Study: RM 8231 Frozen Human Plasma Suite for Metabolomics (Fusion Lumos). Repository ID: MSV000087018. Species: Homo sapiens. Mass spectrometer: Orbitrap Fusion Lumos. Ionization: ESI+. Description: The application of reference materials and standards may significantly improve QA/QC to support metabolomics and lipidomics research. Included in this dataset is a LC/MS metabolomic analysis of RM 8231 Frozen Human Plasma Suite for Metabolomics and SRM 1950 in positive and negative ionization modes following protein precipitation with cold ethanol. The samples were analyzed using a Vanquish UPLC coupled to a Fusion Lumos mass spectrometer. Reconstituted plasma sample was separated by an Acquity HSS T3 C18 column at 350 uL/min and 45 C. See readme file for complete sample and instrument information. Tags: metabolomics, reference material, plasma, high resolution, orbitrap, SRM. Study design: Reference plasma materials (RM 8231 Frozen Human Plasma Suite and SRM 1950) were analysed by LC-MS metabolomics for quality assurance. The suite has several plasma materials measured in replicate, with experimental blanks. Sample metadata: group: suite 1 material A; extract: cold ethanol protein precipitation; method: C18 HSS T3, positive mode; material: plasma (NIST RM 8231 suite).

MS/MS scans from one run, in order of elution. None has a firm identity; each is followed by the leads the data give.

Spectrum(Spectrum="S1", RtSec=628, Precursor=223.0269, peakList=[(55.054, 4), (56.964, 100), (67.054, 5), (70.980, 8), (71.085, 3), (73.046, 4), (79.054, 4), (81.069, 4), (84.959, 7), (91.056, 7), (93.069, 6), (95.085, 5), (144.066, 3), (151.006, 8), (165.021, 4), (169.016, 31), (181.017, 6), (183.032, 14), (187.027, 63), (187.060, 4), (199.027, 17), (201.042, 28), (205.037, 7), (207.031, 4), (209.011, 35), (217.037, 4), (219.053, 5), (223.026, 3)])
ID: Reads as calcium adduct ion (CaC9H11O4+). (p = 0.73)

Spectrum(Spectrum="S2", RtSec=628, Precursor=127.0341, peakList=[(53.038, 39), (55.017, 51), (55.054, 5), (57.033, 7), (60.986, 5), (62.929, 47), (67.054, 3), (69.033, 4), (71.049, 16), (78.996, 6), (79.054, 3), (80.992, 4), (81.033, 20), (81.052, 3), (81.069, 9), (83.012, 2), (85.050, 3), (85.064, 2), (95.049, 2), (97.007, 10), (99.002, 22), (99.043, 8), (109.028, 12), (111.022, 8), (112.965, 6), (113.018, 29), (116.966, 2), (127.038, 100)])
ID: Losses from the precursor: C2H4 to 99.002. Small ions: 71.049 C4H7O+.

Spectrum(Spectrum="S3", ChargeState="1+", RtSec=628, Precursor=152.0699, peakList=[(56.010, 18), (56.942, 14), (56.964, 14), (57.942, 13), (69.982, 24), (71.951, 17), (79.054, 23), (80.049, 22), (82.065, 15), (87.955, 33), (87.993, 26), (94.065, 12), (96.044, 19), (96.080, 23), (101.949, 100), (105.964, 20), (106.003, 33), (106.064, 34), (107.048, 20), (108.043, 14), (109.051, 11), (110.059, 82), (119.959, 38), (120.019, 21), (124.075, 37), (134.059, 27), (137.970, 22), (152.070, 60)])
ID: Losses from the precursor: H2O to 134.059, CO to 124.075, C2H2O to 110.059, CH2O2 to 106.064. Small ions: 124.075 C7H10NO+, 110.059 C6H8NO+, 108.043 C6H6NO+, 107.048 C7H7O+, 106.064 C7H8N+, 96.080 C6H10N+, 96.044 C5H6NO+, 94.065 C6H8N+, 82.065 C5H8N+, 80.049 C5H6N+, 79.054 C6H7+.
